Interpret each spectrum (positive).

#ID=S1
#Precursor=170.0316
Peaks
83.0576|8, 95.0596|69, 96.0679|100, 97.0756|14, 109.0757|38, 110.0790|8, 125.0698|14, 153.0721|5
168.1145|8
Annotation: Ion formula C4H9KN3O2+; adduct and structure open. Another ion of the same compound would help confirm this. Some main peaks are unassigned, so the spectrum may be mixed. Elutes at 0.2 min.

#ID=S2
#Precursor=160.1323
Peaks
59.0513|4, 60.0826|10, 80.9732|3, 83.0502|22, 84.0458|3, 85.0288|27 C4H5O2+ (loss of C4H13N), 96.0428|5, 98.9839|5
101.0593|47 C5H9O2+ (loss of C3H9N), 102.0917|47 C5H12NO+ (loss of C3H6O), 103.0393|38, 103.0937|3, 156.9714|5, 158.1168|23, 160.1324|100 C8H18NO2+ precursor
Annotation: Tentatively (2-hydroxy-4-oxopentyl)-trimethylazanium, CC(=O)CC(O)C[N+](C)(C)C (C8H18NO2, [M]+). Class: Organonitrogen compounds. This scan alone may not settle the call. Confidence 0.51. Elutes at 0.3 min.
Possible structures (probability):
  (2-hydroxy-4-oxopentyl)-trimethylazanium, CC(=O)CC(O)C[N+](C)(C)C as [M]+: 51%
  4-aminovaleric acid betaine, CC(CCC(=O)[O-])[N+](C)(C)C as [M+H]+: 4%
  not listed: 45%

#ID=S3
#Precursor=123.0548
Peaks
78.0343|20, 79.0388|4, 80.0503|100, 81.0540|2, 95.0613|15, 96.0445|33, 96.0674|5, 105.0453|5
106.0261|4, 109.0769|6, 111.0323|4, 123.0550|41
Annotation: Ion formula C6H7N2O+; adduct and structure open. This scan alone may not settle the call. Elutes at 0.3 min.

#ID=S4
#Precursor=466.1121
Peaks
116.0154|11 C4H6NOS+, 152.0168|11 C7H6NOS+, 154.0306|14, 155.0154|69 C7H7O2S+, 162.0210|61 C5H8NO3S+, 170.0258|21 C7H8NO2S+, 180.0316|15 C5H10NO4S+, 180.9948|36 C8H5O3S+
198.0207|38 C8H8NO3S+, 216.0316|100 C8H10NO4S+, 217.0350|12, 234.0421|32 C8H12NO5S+, 252.0718|59 C8H14NO8+, 255.0419|18 C10H11N2O4S+, 273.0540|17 C10H13N2O5S+ (loss of C6H11NO6), 319.0584|29 C11H15N2O7S+ (loss of C5H9NO4)
337.0679|26 C11H17N2O8S+ (loss of C5H7NO3), 391.0817|11
Annotation: Likely formula C16H23N3O11S ([M+H]+, ion C16H24N3O11S+). Class: Carboxylic acids and derivatives. Confidence 0.84. Elutes at 0.4 min.

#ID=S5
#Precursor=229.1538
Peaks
70.0663|17, 96.0805|7 C6H10N+ (loss of C5H11NO3), 114.0545|10 C5H8NO2+ (loss of C6H13NO), 114.0909|5 C6H12NO+ (loss of C5H9NO2), 116.0701|3, 124.0757|4 C7H10NO+ (loss of C4H11NO2), 142.0855|100 C7H12NO2+ (loss of C4H9NO), 143.0887|7
170.0810|3, 229.1538|78 C11H21N2O3+ precursor
Annotation: Tentatively Tmap, CC(C(=O)N1CCCC1C(=O)[O-])[N+](C)(C)C (C11H21N2O3, [M]+). Confidence 0.69. Elutes at 0.4 min.
Possible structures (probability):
  Tmap, CC(C(=O)N1CCCC1C(=O)[O-])[N+](C)(C)C as [M]+: 69%
  C[N+](C)(C)CCC(=O)N1CCCC1C(=O)O as [M]+ (in silico): 3%
  not listed: 28%

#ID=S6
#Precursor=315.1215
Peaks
105.0341|27 C7H5O+ benzoyl, 121.0968|5, 149.0591|100 C9H9O2+ (loss of C9H10O3), 150.0635|10, 181.0832|6, 187.0447|5, 233.0698|6
Annotation: Likely Diethylene glycol dibenzoate, O=C(OCCOCCOC(=O)c1ccccc1)c1ccccc1 (C18H18O5, [M+H]+). This scan alone may not settle the call. Confidence 0.83. Elutes at 3.1 min.
Possible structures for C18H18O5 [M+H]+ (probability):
  Diethylene glycol dibenzoate, O=C(OCCOCCOC(=O)c1ccccc1)c1ccccc1: 83%
  not listed: 17%

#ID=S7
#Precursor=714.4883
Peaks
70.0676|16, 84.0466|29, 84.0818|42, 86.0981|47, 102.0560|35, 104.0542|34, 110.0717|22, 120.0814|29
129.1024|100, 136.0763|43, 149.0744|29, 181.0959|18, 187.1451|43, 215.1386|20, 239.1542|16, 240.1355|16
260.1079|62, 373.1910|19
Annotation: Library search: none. No formula scored well. Elutes at 4.0 min.

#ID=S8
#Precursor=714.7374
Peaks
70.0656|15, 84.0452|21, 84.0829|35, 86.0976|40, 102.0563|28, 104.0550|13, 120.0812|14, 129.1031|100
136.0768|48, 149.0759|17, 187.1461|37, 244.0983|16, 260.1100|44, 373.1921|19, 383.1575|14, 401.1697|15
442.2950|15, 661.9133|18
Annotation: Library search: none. No formula scored well. Fragments with one fitting formula: 70.0656 C4H8N+. Elutes at 4.0 min.

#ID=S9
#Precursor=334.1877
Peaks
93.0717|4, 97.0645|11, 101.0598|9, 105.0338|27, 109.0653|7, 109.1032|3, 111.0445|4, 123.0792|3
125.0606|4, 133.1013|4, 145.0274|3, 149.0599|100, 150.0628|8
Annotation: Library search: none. No formula scored well. Fragments with one fitting formula: 101.0598 C5H9O2+, 97.0645 C6H9O+. Elutes at 4.3 min.

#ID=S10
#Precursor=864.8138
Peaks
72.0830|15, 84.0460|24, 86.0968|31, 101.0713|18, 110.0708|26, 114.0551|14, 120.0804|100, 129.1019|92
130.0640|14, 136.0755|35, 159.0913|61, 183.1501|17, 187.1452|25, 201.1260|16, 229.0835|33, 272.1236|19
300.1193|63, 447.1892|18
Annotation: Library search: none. No formula scored well. Fragments with one fitting formula: 136.0755 C8H10NO+, 130.0640 C9H8N+, 114.0551 C5H8NO2+, 110.0708 C5H8N3+, 101.0713 C4H9N2O+, 86.0968 C5H12N+. Elutes at 4.3 min.

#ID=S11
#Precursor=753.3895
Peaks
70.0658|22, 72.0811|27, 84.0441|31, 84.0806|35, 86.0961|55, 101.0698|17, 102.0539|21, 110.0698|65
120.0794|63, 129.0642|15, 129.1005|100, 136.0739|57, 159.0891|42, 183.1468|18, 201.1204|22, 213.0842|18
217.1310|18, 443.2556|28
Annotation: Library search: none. No formula scored well. Fragments with one fitting formula: 102.0539 C4H8NO2+, 101.0698 C4H9N2O+, 86.0961 C5H12N+, 84.0806 C5H10N+, 84.0441 C4H6NO+, 72.0811 C4H10N+. Elutes at 4.7 min.

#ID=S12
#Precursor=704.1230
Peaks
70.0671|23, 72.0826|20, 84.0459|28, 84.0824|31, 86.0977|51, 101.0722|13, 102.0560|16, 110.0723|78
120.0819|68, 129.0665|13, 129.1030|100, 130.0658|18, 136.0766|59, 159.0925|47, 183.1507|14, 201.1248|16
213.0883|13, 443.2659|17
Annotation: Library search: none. No formula scored well. Elutes at 4.7 min.

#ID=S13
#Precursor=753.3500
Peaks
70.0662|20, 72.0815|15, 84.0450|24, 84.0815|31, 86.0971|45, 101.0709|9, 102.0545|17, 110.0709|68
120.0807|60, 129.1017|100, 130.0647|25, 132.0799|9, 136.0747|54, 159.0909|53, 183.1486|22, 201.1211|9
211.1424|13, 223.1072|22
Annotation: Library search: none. No formula scored well. Fragments with one fitting formula: 132.0799 C9H10N+, 130.0647 C9H8N+, 110.0709 C5H8N3+, 102.0545 C4H8NO2+, 101.0709 C4H9N2O+. Elutes at 4.7 min.

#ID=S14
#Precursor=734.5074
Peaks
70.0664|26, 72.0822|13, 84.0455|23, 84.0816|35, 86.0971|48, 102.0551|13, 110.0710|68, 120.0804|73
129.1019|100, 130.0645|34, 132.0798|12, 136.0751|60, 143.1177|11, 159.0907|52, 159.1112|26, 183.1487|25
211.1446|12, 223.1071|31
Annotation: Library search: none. No formula scored well. Fragments with one fitting formula: 143.1177 C7H15N2O+, 132.0798 C9H10N+, 130.0645 C9H8N+, 110.0710 C5H8N3+, 102.0551 C4H8NO2+. Elutes at 4.7 min.

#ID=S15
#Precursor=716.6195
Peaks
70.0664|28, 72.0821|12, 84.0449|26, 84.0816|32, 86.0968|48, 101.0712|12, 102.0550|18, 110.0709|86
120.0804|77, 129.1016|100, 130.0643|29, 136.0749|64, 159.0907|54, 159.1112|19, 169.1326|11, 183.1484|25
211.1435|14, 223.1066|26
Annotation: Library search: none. No formula scored well. Fragments with one fitting formula: 130.0643 C9H8N+, 110.0709 C5H8N3+, 102.0550 C4H8NO2+, 101.0712 C4H9N2O+, 86.0968 C5H12N+, 84.0449 C4H6NO+. Elutes at 4.8 min.

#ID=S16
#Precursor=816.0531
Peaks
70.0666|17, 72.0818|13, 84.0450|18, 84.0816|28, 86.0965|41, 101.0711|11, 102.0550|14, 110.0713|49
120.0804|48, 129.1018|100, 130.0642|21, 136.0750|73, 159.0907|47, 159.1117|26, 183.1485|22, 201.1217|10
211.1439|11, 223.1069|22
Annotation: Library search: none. No formula scored well. Fragments with one fitting formula: 130.0642 C9H8N+, 102.0550 C4H8NO2+, 101.0711 C4H9N2O+, 86.0965 C5H12N+. Elutes at 4.8 min.

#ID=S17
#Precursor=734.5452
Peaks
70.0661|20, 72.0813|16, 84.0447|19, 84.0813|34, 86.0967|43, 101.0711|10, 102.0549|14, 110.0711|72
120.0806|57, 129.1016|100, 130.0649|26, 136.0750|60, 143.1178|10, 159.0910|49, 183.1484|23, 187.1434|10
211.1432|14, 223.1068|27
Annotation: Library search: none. No formula scored well. Fragments with one fitting formula: 143.1178 C7H15N2O+, 130.0649 C9H8N+, 102.0549 C4H8NO2+, 101.0711 C4H9N2O+, 86.0967 C5H12N+, 84.0813 C5H10N+, 84.0447 C4H6NO+, 72.0813 C4H10N+. Elutes at 4.8 min.

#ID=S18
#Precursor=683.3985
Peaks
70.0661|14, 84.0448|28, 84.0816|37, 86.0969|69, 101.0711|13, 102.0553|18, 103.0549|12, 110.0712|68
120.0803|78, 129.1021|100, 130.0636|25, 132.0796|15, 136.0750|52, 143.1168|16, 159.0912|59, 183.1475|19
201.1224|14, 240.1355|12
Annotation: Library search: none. No formula scored well. Fragments with one fitting formula: 132.0796 C9H10N+, 102.0553 C4H8NO2+, 101.0711 C4H9N2O+, 86.0969 C5H12N+, 84.0448 C4H6NO+. Elutes at 4.9 min.

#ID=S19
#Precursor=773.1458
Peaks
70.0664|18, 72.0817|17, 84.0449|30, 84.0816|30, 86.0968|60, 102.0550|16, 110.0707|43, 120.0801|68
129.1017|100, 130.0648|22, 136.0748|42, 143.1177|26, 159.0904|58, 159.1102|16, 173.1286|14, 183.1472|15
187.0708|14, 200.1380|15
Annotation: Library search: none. No formula scored well. Fragments with one fitting formula: 143.1177 C7H15N2O+, 130.0648 C9H8N+, 110.0707 C5H8N3+, 102.0550 C4H8NO2+, 86.0968 C5H12N+. Elutes at 4.9 min.

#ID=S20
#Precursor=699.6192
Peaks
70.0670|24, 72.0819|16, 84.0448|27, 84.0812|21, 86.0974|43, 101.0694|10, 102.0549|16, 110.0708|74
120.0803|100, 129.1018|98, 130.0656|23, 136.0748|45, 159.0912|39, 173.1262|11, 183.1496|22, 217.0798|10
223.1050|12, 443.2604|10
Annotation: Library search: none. No formula scored well. Fragments with one fitting formula: 110.0708 C5H8N3+, 102.0549 C4H8NO2+, 84.0812 C5H10N+, 84.0448 C4H6NO+. Elutes at 4.9 min.

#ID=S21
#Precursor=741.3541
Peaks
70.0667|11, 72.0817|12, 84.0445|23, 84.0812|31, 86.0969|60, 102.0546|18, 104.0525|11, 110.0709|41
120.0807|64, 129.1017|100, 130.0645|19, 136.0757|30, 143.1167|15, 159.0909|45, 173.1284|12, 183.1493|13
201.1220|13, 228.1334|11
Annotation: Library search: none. No formula scored well. Fragments with one fitting formula: 136.0757 C8H10NO+, 130.0645 C9H8N+, 110.0709 C5H8N3+, 102.0546 C4H8NO2+, 86.0969 C5H12N+, 84.0812 C5H10N+, 84.0445 C4H6NO+. Elutes at 4.9 min.

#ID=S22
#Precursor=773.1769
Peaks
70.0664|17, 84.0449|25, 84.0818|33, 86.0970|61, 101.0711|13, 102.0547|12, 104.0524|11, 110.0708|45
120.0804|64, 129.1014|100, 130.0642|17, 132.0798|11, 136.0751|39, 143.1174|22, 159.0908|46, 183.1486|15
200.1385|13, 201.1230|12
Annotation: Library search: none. No formula scored well. Fragments with one fitting formula: 143.1174 C7H15N2O+, 132.0798 C9H10N+, 130.0642 C9H8N+, 110.0708 C5H8N3+, 102.0547 C4H8NO2+, 101.0711 C4H9N2O+, 84.0449 C4H6NO+. Elutes at 4.9 min.

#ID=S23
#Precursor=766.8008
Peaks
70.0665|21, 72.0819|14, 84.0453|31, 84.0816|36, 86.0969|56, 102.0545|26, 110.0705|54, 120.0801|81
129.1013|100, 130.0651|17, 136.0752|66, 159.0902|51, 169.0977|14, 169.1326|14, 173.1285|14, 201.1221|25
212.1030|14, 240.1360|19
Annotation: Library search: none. No formula scored well. Fragments with one fitting formula: 136.0752 C8H10NO+, 130.0651 C9H8N+, 110.0705 C5H8N3+, 102.0545 C4H8NO2+, 86.0969 C5H12N+. Elutes at 4.9 min.

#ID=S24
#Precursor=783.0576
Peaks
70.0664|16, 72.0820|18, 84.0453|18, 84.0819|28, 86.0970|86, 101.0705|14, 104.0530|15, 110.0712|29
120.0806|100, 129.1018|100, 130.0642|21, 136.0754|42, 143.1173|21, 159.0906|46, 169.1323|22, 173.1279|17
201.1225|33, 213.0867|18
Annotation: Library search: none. No formula scored well. Fragments with one fitting formula: 173.1279 C8H17N2O2+, 136.0754 C8H10NO+, 130.0642 C9H8N+, 101.0705 C4H9N2O+, 86.0970 C5H12N+. Elutes at 4.9 min.

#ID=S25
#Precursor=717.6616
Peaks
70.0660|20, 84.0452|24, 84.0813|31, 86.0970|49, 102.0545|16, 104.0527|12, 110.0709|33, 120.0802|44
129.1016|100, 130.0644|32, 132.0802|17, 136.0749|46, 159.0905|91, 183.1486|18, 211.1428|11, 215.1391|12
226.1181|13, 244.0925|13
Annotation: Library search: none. No formula scored well. Fragments with one fitting formula: 132.0802 C9H10N+, 130.0644 C9H8N+, 110.0709 C5H8N3+, 102.0545 C4H8NO2+, 84.0813 C5H10N+. Elutes at 5.0 min.

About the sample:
Source: Rattus sp.
MS platform: maXis
Preparation in this study: C18 reversed-phase UHPLC with Bruker maXis Impact, positive polarity LC-MS/MS.
Extract: dilution 1X
Material: pelvic floor muscle
Study: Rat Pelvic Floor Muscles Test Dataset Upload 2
Keywords: rat, pelvic floor muscles, pregnancy
MassIVE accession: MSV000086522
